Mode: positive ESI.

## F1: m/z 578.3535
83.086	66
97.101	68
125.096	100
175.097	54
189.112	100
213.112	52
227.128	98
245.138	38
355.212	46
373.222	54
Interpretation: Best ion formula, uncertain: C28H52NO11+. Observed at 270 s.
Peak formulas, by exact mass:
  373.222: C19H33O7+
  355.212: C19H31O6+
  245.138: C12H21O5+
  227.128: C12H19O4+
  213.112: C11H17O4+
  189.112: C9H17O4+
  175.097: C8H15O4+
  125.096: C8H13O+
  97.101: C7H13+
  83.086: C6H11+

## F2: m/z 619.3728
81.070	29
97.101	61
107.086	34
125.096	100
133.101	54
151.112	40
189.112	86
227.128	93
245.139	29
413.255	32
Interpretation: By mass alone: 151.112 C10H15O+, 133.101 C10H13+, 125.096 C8H13O+, 107.086 C8H11+, 97.101 C7H13+, 81.070 C6H9+. Observed at 271 s.

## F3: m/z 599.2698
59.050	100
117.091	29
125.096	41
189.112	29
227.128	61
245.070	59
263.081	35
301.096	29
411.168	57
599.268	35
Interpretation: By mass alone: 125.096 C8H13O+, 117.091 C6H13O2+, 59.050 C3H7O+. Observed at 271 s.

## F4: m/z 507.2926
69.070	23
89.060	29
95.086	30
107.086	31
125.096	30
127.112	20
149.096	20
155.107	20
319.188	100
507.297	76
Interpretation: By mass alone: 155.107 C9H15O2+, 149.096 C10H13O+, 127.112 C8H15O+, 125.096 C8H13O+, 107.086 C8H11+, 95.086 C7H11+, 89.060 C4H9O2+, 69.070 C5H9+. Commonly read as 89.060 (polyethylene glycol unit), though other structures fit. Candidate ion formulas, none certain: C26H44NaO8+, score 0.20. Observed at 273 s.

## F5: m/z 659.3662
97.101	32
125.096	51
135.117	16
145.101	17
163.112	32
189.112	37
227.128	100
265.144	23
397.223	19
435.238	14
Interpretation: By mass alone: 163.112 C11H15O+, 145.101 C11H13+, 135.117 C10H15+, 125.096 C8H13O+, 97.101 C7H13+. Candidate ion formulas, none certain: C33H55O13+, score 0.16. Observed at 277 s.

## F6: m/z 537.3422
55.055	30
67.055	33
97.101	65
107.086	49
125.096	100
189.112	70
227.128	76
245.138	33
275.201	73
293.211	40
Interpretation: Candidate ion formulas, none certain: C30H49O8+, score 0.84. Top candidate: [M+H]+ of C30H48O8. If C30H49O8+: peaks explained: 293.211 C18H29O3+, 275.201 C18H27O2+, 245.138 C12H21O5+, 227.128 C12H19O4+, 189.112 C9H17O4+, 125.096 C8H13O+, 107.086 C8H11+, 97.101 C7H13+, 67.055 C5H7+, 55.055 C4H7+. Observed at 278 s.

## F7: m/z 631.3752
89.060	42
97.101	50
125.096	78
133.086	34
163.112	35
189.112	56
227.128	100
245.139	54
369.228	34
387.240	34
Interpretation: By mass alone: 163.112 C11H15O+, 133.086 C6H13O3+, 125.096 C8H13O+, 97.101 C7H13+, 89.060 C4H9O2+. Commonly read as 133.086 (polyethylene glycol unit), 89.060 (polyethylene glycol unit), though other structures fit. Observed at 280 s.

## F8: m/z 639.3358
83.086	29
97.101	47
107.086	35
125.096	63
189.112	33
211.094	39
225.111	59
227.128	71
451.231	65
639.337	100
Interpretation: By mass alone: 125.096 C8H13O+, 107.086 C8H11+, 97.101 C7H13+, 83.086 C6H11+. Candidate ion formulas, none certain: C31H52NaO12+, score 0.27. Observed at 280 s.

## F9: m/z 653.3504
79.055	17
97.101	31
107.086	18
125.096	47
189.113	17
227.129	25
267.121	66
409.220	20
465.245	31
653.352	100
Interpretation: Best ion formula, uncertain: C32H54NaO12+. Confidence 0.59. Observed at 281 s.
Peak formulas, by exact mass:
  653.352: precursor
  465.245: C23H38NaO8+
  409.220: C20H34NaO7+
  267.121: C12H20NaO5+
  227.129: C12H19O4+
  189.113: C9H17O4+
  125.096: C8H13O+
  107.086: C8H11+
  97.101: C7H13+
  79.055: C6H7+

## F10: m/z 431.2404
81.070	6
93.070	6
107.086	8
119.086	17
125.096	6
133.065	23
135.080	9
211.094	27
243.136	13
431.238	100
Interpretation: By mass alone: 135.080 C9H11O+, 119.086 C9H11+, 107.086 C8H11+, 93.070 C7H9+, 81.070 C6H9+. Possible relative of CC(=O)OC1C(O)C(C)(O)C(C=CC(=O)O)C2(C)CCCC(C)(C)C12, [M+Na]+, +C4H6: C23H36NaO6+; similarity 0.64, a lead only. Observed at 281 s.

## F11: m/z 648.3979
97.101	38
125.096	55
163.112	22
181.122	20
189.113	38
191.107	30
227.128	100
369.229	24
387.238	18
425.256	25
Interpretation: Ion C32H58NO12+, likely [M+NH4]+ of C32H54O12; structure open. Confidence 0.89. Observed at 282 s.
Peak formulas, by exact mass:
  387.238: C20H35O7+
  369.229: C20H33O6+
  227.128: C12H19O4+
  191.107: C12H15O2+
  189.113: C9H17O4+
  181.122: C11H17O2+
  163.112: C11H15O+
  125.096: C8H13O+
  97.101: C7H13+

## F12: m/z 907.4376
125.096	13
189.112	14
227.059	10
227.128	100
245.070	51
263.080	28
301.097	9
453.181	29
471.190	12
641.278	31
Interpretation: By mass alone: 125.096 C8H13O+. Observed at 285 s.

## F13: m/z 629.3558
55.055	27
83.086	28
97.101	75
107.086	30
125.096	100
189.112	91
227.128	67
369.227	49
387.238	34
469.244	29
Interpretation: By mass alone: 125.096 C8H13O+, 107.086 C8H11+, 97.101 C7H13+, 83.086 C6H11+, 55.055 C4H7+. Candidate ion formulas, none certain: C32H53O12+, score 0.41. Observed at 287 s.

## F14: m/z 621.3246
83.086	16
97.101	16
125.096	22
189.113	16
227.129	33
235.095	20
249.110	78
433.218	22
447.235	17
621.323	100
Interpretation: By mass alone: 125.096 C8H13O+, 97.101 C7H13+, 83.086 C6H11+. Observed at 288 s.

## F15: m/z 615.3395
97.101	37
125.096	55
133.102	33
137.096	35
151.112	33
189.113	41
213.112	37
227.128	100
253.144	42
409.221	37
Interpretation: By mass alone: 151.112 C10H15O+, 137.096 C9H13O+, 133.102 C10H13+, 125.096 C8H13O+, 97.101 C7H13+. Candidate ion formulas, none certain: C31H51O12+, score 0.25. Observed at 290 s.

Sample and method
Sample origin: Homo sapiens
MS platform: Q Exactive
Sample metadata: treatment: bacteriophage therapy with antibiotics; clinical group: Staphylococcus aureus device infection; time: day 25; extract: methanol-water (4:1); material: saliva swab; method: C18 reverse phase, positive ESI, Q Exactive
Project: Bacteriophage
